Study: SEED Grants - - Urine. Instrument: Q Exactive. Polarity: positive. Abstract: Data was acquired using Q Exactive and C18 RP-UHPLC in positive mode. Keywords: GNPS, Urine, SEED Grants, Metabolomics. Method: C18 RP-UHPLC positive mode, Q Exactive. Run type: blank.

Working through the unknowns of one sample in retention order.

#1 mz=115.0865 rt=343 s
[56.0500: 27 C3H6N+ / 57.0339: 4 C3H5O+ / 59.0608: 43 C2H7N2+ / 60.0448: 6 C2H6NO+ / 70.0654: 6 C4H8N+ / 72.0811: 6 C4H10N+ / 73.0763: 100 C3H9N2+ / 74.0603: 13 C3H8NO+ / 74.0796: 2 / 74.0966: 5 / 115.0866: 10 C5H11N2O+ precursor]
Call: C5H11N2O+; most likely C5H10N2O as [M+H]+. No structure assigned. (p = 0.90).
Possible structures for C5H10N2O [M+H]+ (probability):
  0.06 N-(1-aminopropylidene)acetamide, CCC(N)=NC(C)=O
  0.05 N-ethanimidoyl-N-methylacetamide, CC(=N)N(C)C(C)=O
  0.89 not listed

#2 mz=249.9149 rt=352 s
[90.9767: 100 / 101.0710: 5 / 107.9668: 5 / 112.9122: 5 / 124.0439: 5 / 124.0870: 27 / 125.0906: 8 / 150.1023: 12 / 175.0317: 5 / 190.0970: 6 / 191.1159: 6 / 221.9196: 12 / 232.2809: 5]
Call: Reads as inorganic or metal-containing ion. (p = 0.80)

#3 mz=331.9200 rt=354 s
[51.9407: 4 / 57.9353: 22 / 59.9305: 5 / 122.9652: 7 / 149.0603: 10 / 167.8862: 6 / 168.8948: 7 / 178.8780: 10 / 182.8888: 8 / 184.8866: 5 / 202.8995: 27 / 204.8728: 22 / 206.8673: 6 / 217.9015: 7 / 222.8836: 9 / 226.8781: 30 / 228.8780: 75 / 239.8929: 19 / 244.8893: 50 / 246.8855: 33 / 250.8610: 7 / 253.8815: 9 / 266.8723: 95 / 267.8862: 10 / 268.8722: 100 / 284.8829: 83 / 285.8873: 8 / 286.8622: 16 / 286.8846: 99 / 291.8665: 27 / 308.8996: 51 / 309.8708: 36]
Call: Reads as inorganic or metal-containing ion. (p = 0.80)

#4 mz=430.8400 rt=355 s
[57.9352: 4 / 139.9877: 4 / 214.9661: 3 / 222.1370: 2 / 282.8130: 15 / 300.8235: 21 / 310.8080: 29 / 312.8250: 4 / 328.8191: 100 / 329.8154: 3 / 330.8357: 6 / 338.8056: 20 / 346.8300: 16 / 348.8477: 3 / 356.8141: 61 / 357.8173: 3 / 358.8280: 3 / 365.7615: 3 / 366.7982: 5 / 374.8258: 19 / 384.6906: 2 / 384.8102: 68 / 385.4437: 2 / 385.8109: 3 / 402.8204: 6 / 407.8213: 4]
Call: Reads as inorganic or metal-containing ion. (p = 0.65)

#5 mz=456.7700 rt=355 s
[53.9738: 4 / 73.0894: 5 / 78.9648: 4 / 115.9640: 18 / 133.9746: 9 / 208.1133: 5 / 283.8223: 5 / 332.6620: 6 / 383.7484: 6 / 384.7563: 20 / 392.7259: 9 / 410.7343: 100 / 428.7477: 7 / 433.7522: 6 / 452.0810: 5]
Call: Reads as inorganic or metal-containing ion. (p = 0.65)

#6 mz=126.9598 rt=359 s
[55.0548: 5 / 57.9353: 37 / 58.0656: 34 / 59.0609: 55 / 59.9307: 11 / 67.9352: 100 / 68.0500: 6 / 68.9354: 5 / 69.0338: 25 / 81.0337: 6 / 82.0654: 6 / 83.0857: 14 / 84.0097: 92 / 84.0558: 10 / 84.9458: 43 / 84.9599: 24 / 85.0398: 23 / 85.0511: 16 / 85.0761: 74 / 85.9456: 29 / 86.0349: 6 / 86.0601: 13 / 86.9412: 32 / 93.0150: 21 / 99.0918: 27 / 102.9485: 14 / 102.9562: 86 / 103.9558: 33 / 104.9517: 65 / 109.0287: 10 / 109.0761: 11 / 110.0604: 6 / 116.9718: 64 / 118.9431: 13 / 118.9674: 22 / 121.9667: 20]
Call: Formula: undetermined. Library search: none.

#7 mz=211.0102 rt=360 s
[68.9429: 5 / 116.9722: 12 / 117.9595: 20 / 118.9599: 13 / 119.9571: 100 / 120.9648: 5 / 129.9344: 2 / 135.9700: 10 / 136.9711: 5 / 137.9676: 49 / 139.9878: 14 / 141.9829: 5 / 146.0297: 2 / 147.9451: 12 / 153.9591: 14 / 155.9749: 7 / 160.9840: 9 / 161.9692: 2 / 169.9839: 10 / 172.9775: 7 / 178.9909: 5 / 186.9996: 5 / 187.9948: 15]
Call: Reads as inorganic or metal-containing ion. (p = 0.80)

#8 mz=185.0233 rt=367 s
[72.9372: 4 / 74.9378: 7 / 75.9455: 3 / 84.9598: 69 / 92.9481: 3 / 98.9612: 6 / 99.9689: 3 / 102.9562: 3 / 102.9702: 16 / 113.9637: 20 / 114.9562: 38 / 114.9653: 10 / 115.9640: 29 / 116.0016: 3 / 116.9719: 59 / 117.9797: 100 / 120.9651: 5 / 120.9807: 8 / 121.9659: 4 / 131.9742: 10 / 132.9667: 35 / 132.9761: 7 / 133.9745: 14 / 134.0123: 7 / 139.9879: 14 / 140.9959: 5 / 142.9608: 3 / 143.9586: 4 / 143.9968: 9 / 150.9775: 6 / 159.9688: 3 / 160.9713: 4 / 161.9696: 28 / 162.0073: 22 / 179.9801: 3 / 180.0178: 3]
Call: Reads as inorganic or metal-containing ion. (p = 0.80)

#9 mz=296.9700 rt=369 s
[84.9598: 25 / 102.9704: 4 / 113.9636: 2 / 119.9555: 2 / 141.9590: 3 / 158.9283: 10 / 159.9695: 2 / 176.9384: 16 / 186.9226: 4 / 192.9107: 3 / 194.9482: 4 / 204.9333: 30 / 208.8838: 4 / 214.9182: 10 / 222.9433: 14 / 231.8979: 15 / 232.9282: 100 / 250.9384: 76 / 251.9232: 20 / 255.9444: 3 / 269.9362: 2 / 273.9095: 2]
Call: Reads as inorganic or metal-containing ion. (p = 0.80)

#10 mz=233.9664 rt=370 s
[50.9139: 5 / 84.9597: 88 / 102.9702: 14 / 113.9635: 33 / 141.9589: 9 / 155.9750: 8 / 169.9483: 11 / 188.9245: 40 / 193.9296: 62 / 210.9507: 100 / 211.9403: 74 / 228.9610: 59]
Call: Reads as inorganic or metal-containing ion. (p = 0.80)

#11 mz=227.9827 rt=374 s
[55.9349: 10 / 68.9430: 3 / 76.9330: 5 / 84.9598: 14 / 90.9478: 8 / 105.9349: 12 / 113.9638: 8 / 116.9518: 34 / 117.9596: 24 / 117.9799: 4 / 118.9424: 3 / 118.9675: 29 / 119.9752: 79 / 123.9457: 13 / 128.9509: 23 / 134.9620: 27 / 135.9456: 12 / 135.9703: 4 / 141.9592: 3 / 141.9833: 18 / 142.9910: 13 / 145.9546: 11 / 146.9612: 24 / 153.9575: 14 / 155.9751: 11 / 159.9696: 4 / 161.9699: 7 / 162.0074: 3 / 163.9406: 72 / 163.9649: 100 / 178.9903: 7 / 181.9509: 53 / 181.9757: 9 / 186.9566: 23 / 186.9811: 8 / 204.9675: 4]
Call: Reads as inorganic or metal-containing ion. (p = 0.80)

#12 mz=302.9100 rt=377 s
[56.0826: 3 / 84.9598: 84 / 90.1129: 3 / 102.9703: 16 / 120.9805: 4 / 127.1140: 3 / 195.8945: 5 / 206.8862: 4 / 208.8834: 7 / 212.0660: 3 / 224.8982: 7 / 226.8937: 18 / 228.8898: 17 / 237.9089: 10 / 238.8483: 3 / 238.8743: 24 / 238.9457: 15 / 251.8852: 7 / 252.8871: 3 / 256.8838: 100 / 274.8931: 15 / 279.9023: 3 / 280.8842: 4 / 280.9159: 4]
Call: Reads as inorganic or metal-containing ion. (p = 0.80)

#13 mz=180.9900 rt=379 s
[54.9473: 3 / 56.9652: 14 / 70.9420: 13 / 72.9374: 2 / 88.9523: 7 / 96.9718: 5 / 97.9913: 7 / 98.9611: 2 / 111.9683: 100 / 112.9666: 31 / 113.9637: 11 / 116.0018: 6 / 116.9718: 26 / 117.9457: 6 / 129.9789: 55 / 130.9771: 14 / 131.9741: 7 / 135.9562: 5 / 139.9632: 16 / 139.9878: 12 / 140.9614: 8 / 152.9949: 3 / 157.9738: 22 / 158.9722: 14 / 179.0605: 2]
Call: Reads as inorganic or metal-containing ion. (p = 0.80)

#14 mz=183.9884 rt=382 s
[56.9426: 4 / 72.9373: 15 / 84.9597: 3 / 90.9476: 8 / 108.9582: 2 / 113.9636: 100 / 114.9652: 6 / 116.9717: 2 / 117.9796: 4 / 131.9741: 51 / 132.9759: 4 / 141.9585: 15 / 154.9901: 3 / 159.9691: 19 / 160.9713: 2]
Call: Reads as inorganic or metal-containing ion. (p = 0.80)

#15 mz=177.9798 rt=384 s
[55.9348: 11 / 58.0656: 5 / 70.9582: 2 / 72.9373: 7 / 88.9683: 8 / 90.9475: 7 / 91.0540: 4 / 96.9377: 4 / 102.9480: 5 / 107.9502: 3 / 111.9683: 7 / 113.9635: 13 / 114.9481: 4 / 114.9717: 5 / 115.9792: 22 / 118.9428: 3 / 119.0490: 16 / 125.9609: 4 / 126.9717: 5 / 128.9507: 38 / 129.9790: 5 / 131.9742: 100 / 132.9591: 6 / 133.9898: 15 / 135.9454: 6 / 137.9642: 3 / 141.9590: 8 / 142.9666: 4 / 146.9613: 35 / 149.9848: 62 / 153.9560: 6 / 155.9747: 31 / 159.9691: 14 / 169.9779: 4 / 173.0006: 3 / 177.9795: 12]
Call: Reads as inorganic or metal-containing ion. (p = 0.80)

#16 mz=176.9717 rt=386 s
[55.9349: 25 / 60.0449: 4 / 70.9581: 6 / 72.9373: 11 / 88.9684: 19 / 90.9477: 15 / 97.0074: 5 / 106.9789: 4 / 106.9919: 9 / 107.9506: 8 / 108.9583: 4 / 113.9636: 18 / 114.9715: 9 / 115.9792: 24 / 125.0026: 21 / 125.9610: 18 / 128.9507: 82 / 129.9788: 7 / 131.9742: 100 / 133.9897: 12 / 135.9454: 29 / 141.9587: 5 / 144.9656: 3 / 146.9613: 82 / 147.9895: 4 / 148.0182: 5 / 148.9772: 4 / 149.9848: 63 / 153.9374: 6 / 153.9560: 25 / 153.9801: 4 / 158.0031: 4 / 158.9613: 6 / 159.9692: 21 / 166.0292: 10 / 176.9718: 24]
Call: Reads as inorganic or metal-containing ion. (p = 0.80)
